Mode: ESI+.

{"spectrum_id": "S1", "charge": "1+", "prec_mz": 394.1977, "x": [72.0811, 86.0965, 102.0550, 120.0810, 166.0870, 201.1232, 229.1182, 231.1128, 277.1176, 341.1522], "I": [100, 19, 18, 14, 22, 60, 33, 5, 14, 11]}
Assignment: [M+H]+ of C19H27N3O6; a weak lead is Val-Glu-Phe, CC(C)C(N)C(=O)NC(CCC(=O)O)C(=O)NC(Cc1ccccc1)C(=O)O or something close to it. Likely class: Carboxylic acids and derivatives. (p = 0.70). It comes off at 2.6 min.
Assigned peaks: 277.1176 C14H17N2O4+; 231.1128 C13H15N2O2+; 229.1182 C10H17N2O4+; 201.1232 C9H17N2O3+; 166.0870 C9H12NO2+; 120.0810 C8H10N+; 102.0550 C4H8NO2+; 86.0965 C5H12N+; 72.0811 C4H10N+
Ranked candidates for C19H27N3O6 [M+H]+: Val-Glu-Phe, CC(C)C(N)C(=O)NC(CCC(=O)O)C(=O)NC(Cc1ccccc1)C(=O)O 0.70; none of these 0.30

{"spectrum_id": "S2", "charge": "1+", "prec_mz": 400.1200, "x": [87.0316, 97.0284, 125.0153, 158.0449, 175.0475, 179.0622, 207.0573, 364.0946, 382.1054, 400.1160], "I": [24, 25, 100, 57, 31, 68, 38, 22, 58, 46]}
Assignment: By mass alone: 97.0284 C5H5O2+. No formula scored well. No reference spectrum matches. It comes off at 2.6 min.

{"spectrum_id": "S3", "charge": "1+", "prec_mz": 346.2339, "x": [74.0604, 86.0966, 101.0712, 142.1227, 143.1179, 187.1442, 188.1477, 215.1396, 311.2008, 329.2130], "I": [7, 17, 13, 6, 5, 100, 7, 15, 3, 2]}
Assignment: [M+H]+ of C16H31N3O5; a weak lead is Thr-Leu-Ile, CCC(C)C(NC(=O)C(CC(C)C)NC(=O)C(N)C(C)O)C(=O)O or something close to it. (p = 0.52). It comes off at 2.6 min.
Assigned peaks: 215.1396 C10H19N2O3+; 187.1442 C9H19N2O2+; 143.1179 C7H15N2O+; 142.1227 C8H16NO+; 101.0712 C4H9N2O+; 86.0966 C5H12N+; 74.0604 C3H8NO+
Ranked candidates for C16H31N3O5 [M+H]+: Thr-Ile-Ile, CCC(C)C(NC(=O)C(NC(=O)C(N)C(C)O)C(C)CC)C(=O)O 0.13; Thr-Ile-Leu, CCC(C)C(NC(=O)C(N)C(C)O)C(=O)NC(CC(C)C)C(=O)O 0.07; Thr-Leu-Ile, CCC(C)C(NC(=O)C(CC(C)C)NC(=O)C(N)C(C)O)C(=O)O 0.05; none of these 0.75

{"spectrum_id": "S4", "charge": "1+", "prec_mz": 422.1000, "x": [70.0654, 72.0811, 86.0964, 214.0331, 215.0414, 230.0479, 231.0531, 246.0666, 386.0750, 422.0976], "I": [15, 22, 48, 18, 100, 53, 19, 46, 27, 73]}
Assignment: By mass alone: 86.0964 C5H12N+, 72.0811 C4H10N+, 70.0654 C4H8N+. No formula scored well. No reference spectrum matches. It comes off at 2.6 min.

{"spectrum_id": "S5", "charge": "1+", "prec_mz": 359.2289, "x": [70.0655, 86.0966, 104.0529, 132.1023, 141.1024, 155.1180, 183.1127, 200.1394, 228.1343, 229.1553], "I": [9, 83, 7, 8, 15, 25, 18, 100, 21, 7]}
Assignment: [M+H]+ of C16H30N4O5; a weak lead is Asn-Leu-Ile, CCC(C)C(NC(=O)C(CC(C)C)NC(=O)C(N)CC(N)=O)C(=O)O or something close to it. (p = 0.52). It comes off at 2.6 min.
Assigned peaks: 229.1553 C11H21N2O3+; 228.1343 C10H18N3O3+; 200.1394 C9H18N3O2+; 183.1127 C9H15N2O2+; 155.1180 C8H15N2O+; 141.1024 C7H13N2O+; 132.1023 C6H14NO2+; 86.0966 C5H12N+; 70.0655 C4H8N+

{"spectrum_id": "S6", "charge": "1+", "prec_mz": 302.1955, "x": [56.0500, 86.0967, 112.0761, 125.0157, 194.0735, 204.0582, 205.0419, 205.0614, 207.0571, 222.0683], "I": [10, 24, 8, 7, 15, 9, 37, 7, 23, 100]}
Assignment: Best ion formula, uncertain: C15H28NO5+. A better scan would help confirm this. Much of the strong signal is not assigned to this ion. It comes off at 2.6 min.

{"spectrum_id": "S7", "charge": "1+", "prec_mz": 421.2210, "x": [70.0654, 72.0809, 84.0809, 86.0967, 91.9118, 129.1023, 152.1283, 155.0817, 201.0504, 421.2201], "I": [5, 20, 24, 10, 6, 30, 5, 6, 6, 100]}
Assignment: By mass alone: 155.0817 C7H11N2O2+, 129.1023 C6H13N2O+, 86.0967 C5H12N+, 84.0809 C5H10N+, 72.0809 C4H10N+, 70.0654 C4H8N+. No formula scored well. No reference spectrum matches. It comes off at 2.6 min.

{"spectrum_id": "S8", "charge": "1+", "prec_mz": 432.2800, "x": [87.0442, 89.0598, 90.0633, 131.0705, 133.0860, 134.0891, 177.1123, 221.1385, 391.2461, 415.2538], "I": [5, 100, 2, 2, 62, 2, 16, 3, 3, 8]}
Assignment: Likely Nonaethylene glycol, OCCOCCOCCOCCOCCOCCOCCOCCOCCO (C18H38O10, [M+NH4]+). (p = 0.88). It comes off at 2.6 min.
Assigned peaks: 415.2538 C18H39O10+ (NH3 lost); 177.1123 C8H17O4+ (piece *CCOCCOCCOCCO); 133.0860 C6H13O3+ (piece *CCOCCOCCO); 89.0598 C4H9O2+ (piece *CCOCCO); 87.0442 C4H7O2+
Ranked candidates for C18H38O10 [M+NH4]+: Nonaethylene glycol, OCCOCCOCCOCCOCCOCCOCCOCCOCCO 0.88; none of these 0.12

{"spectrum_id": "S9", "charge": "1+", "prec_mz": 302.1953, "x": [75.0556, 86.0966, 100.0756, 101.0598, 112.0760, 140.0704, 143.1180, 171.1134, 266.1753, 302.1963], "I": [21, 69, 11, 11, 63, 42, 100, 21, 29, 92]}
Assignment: Best ion formula, uncertain: C15H28NO5+. A better scan would help confirm this. (p = 0.69). It comes off at 2.6 min.
Assigned peaks: 302.1963 precursor; 266.1753 C15H24NO3+ (2 H2O lost); 140.0704 C7H10NO2+; 112.0760 C6H10NO+; 101.0598 C5H9O2+; 100.0756 C5H10NO+; 86.0966 C5H12N+

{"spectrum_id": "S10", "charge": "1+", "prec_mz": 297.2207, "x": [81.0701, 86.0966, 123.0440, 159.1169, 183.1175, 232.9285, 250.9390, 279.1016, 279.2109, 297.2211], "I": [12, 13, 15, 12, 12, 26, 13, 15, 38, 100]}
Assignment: Neutral losses: H2O to 279.2109. By mass alone: 159.1169 C12H15+, 86.0966 C5H12N+, 81.0701 C6H9+. No formula scored well. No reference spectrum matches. It comes off at 2.6 min.

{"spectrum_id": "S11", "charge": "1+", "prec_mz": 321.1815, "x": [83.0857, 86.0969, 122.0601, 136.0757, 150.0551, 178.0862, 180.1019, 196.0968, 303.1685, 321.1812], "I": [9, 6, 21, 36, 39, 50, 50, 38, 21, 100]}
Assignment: Best ion formula, uncertain: C17H25N2O4+. A better scan would help confirm this. (p = 0.64). It comes off at 2.6 min.
Assigned peaks: 321.1812 precursor; 196.0968 C10H14NO3+; 180.1019 C10H14NO2+; 178.0862 C10H12NO2+; 150.0551 C8H8NO2+; 136.0757 C8H10NO+; 122.0601 C7H8NO+; 86.0969 C5H12N+; 83.0857 C6H11+

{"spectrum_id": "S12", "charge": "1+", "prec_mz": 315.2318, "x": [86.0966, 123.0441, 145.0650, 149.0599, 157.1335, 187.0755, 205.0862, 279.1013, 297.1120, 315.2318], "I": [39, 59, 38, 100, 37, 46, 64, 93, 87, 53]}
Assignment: By mass alone: 123.0441 C7H7O2+, 86.0966 C5H12N+. No formula scored well. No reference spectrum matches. It comes off at 2.7 min.

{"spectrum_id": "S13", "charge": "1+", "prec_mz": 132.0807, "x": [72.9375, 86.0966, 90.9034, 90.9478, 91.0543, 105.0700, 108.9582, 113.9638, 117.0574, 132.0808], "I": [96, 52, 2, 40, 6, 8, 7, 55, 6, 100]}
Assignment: Best ion formula, uncertain: C9H10N+. Much of the strong signal is not assigned to this ion. It comes off at 2.7 min.

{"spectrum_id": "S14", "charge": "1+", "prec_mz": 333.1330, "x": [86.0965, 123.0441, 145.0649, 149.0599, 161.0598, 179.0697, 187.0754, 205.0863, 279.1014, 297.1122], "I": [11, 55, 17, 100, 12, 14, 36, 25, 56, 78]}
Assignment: Neutral losses: 2 H2O to 297.1122, 3 H2O to 279.1014, C6H10O4 to 187.0754. By mass alone: 123.0441 C7H7O2+, 86.0965 C5H12N+. No formula scored well. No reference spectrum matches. It comes off at 2.7 min.

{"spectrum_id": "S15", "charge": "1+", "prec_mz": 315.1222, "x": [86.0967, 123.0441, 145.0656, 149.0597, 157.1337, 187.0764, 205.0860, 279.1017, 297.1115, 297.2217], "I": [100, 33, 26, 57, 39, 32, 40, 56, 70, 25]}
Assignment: Neutral losses: H2O to 297.1115, 2 H2O to 279.1017. By mass alone: 157.1337 C8H17N2O+, 123.0441 C7H7O2+, 86.0967 C5H12N+. No formula scored well. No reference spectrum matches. It comes off at 2.7 min.

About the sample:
Source: Rattus norvegicus
Instrument: Q Exactive
Preparation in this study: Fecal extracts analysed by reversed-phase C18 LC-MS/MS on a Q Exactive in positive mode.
Sample metadata: treatment: prebiotic diet; setting: chronic disruption of rhythms; material: feces
Data set: ONR Primary - Rat - fecal
